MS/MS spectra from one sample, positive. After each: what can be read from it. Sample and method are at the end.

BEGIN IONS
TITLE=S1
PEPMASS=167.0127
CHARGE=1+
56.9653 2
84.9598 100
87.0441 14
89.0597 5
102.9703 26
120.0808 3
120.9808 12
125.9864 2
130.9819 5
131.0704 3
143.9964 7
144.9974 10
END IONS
Reads as inorganic or metal-containing ion. RT = 28 s

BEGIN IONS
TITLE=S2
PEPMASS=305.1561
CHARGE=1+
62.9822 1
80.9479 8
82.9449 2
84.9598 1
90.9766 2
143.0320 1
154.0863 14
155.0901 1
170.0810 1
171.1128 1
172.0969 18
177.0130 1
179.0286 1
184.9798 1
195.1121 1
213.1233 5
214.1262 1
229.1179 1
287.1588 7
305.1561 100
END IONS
The ion is C12H26NaO7+. Another ion of the same compound would help confirm this. RT = 22 s

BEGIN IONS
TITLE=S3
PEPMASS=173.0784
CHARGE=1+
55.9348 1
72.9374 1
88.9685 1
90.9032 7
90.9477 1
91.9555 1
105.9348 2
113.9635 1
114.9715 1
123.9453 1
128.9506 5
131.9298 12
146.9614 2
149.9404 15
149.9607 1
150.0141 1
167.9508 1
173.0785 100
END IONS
The ion is C6H14NaO4+. Another ion of the same compound would help confirm this. RT = 25 s

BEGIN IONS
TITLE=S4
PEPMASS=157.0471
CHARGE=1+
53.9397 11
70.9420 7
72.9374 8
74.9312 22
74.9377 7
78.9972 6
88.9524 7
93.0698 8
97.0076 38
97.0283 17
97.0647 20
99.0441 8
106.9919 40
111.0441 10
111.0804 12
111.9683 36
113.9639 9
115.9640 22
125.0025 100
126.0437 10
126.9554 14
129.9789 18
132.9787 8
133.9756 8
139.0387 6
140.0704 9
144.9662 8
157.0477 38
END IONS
The ion is C5H10NaO4+. Another ion of the same compound would help confirm this. Some main peaks are unassigned, so the spectrum may be mixed. RT = 29 s

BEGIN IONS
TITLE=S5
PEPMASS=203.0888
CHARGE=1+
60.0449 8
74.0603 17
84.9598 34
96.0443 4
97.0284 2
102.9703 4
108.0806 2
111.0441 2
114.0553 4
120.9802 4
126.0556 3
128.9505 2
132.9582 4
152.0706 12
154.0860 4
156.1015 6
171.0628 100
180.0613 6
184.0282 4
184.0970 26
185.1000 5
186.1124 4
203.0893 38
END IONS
C7H16NaO5+; most likely C7H16O5 as [M+Na]+. No structure assigned. A better scan would help confirm this. RT = 32 s.
Peak formulas, by exact mass: 171.0628 = C6H12NaO4+ (loss of CH4O); 203.0893 = C7H16NaO5+ precursor

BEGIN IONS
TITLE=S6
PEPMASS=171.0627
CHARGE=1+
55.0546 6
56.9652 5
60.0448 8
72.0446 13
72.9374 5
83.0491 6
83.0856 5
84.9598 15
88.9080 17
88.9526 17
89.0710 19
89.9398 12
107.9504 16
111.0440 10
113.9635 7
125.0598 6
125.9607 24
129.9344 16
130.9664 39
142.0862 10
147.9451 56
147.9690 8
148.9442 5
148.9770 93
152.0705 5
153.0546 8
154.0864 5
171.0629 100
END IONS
Best ion formula, uncertain: C6H12NaO4+. Another ion of the same compound would help confirm this. Some main peaks are unassigned, so the spectrum may be mixed. RT = 29 s

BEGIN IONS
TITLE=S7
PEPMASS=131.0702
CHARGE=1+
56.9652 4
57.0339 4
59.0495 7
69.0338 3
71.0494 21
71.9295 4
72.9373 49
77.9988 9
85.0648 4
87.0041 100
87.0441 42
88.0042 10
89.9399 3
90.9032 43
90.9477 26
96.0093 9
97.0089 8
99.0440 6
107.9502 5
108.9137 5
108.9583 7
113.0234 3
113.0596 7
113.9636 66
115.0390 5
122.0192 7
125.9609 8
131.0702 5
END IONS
The ion is C6H11O3+. A better scan would help confirm this. Some main peaks are unassigned, so the spectrum may be mixed. RT = 28 s

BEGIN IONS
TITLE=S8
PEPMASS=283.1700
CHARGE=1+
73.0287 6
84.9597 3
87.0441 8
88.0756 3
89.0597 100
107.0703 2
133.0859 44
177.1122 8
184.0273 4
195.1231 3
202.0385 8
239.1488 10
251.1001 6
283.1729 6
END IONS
Fragments with one fitting formula: 89.0597 C4H9O2+, 87.0441 C4H7O2+, 73.0287 C3H5O2+. Possible markers: 89.0597 (polyethylene glycol unit). Formula: undetermined. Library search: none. RT = 32 s

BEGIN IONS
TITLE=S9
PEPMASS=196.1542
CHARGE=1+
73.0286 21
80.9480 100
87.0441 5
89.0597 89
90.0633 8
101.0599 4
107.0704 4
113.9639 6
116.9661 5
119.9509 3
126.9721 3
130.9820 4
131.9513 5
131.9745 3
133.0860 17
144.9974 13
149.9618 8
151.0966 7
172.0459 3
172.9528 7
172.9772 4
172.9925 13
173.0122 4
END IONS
The ion is C8H22NO4+. Class: Organooxygen compounds. RT = 23 s.
Peak formulas, by exact mass: 73.0286 = C3H5O2+; 87.0441 = C4H7O2+; 89.0597 = C4H9O2+; 107.0704 = C4H11O3+ (loss of C4H11NO); 151.0966 = C6H15O4+ (loss of C2H7N)

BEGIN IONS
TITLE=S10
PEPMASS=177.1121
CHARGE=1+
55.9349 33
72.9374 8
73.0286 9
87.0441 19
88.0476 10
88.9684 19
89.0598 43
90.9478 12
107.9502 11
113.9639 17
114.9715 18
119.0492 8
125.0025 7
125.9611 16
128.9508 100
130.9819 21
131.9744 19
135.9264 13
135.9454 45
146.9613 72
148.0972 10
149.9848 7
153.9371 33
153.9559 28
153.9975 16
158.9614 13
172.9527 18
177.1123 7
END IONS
Reads as inorganic or metal-containing ion. RT = 29 s

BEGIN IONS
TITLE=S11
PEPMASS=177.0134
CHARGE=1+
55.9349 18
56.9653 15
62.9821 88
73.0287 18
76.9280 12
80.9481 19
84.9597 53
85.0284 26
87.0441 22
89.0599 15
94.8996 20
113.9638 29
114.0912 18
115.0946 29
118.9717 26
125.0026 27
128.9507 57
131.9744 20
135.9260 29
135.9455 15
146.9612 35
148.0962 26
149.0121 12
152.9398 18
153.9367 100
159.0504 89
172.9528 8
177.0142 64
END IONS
Formula: undetermined. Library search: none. RT = 22 s

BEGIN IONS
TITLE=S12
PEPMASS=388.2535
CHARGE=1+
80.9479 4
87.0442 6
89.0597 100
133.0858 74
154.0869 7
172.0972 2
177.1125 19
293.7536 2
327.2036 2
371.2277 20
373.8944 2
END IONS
Likely Octaethylene glycol, OCCOCCOCCOCCOCCOCCOCCOCCO (C16H34O9, [M+NH4]+). Class: Organooxygen compounds. RT = 32 s.
Peak formulas, by exact mass: 87.0442 = C4H7O2+; 89.0597 = C4H9O2+; 154.0869 = C8H12NO2+; 177.1125 = C8H17O4+; 371.2277 = C16H35O9+ (loss of NH3)
Possible structures for C16H34O9 [M+NH4]+ (probability): Octaethylene glycol, OCCOCCOCCOCCOCCOCCOCCOCCO, p=0.89; other, p=0.11

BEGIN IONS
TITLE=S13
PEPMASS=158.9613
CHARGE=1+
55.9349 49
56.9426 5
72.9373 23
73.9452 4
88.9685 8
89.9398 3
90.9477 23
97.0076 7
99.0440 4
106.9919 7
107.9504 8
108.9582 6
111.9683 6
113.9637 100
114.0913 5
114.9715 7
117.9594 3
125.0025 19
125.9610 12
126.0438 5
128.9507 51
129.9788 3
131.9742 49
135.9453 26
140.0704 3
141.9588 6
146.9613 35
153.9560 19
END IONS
Reads as inorganic or metal-containing ion. RT = 29 s

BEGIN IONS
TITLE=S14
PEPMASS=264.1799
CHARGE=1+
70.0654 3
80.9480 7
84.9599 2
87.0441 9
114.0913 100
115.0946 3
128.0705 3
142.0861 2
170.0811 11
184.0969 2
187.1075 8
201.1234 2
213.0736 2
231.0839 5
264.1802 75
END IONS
Best ion formula, uncertain: C12H26NO5+. A better scan would help confirm this. RT = 26 s.
Peak formulas, by exact mass: 87.0441 = C4H7O2+; 114.0913 = C6H12NO+; 264.1802 = C12H26NO5+ precursor

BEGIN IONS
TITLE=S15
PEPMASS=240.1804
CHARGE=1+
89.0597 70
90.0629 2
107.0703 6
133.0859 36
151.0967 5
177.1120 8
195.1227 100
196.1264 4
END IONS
Likely 3,6,9,12-Tetraoxatetradecan-1-ol, CCOCCOCCOCCOCCO (C10H22O5, [M+NH4]+). Class: Organooxygen compounds. RT = 28 s.
Peak formulas, by exact mass: 89.0597 = C4H9O2+; 107.0703 = C4H11O3+; 151.0967 = C6H15O4+ (loss of C4H11NO); 177.1120 = C8H17O4+ (loss of C2H9NO); 195.1227 = C8H19O5+ (loss of C2H7N)
Possible structures for C10H22O5 [M+NH4]+ (probability): 3,6,9,12-Tetraoxatetradecan-1-ol, CCOCCOCCOCCOCCO, p=0.73; other, p=0.27

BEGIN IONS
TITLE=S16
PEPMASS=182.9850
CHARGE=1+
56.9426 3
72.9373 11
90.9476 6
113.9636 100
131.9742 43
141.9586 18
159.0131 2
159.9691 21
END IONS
Reads as inorganic or metal-containing ion. RT = 26 s

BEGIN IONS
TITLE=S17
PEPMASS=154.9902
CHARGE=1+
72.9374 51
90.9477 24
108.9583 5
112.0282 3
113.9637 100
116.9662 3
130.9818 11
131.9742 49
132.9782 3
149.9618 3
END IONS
Reads as inorganic or metal-containing ion. RT = 30 s

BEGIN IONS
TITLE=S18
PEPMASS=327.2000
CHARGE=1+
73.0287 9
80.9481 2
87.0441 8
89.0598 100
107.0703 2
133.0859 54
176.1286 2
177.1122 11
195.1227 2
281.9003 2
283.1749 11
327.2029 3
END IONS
Likely heptaethylene glycol, OCCOCCOCCOCCOCCOCCOCCO (C14H30O8, [M+H]+). Class: Organooxygen compounds. RT = 33 s.
Peak formulas, by exact mass: 73.0287 = C3H5O2+; 87.0441 = C4H7O2+; 89.0598 = C4H9O2+; 177.1122 = C8H17O4+; 283.1749 = C12H27O7+ (loss of C2H4O); 327.2029 = C14H31O8+ precursor
Possible structures for C14H30O8 [M+H]+ (probability): heptaethylene glycol, OCCOCCOCCOCCOCCOCCOCCO, p=0.74; other, p=0.26

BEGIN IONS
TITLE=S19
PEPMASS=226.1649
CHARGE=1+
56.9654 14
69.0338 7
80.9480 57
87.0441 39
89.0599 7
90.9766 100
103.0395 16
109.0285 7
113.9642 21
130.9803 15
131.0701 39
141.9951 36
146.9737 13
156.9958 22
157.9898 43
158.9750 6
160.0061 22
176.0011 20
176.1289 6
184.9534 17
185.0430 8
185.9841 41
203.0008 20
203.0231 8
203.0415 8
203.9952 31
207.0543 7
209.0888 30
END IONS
The ion is C9H24NO5+. A better scan would help confirm this. Some main peaks are unassigned, so the spectrum may be mixed. RT = 24 s

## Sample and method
Source given for the study: environmental samples
Acquired on: Q Exactive
Study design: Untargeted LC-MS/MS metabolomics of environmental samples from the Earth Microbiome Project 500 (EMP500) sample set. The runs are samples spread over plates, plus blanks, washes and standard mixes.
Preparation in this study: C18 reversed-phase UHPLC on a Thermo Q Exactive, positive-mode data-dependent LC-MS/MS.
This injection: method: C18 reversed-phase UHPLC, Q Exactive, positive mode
Title: EMP 500 Metabolomics
Repository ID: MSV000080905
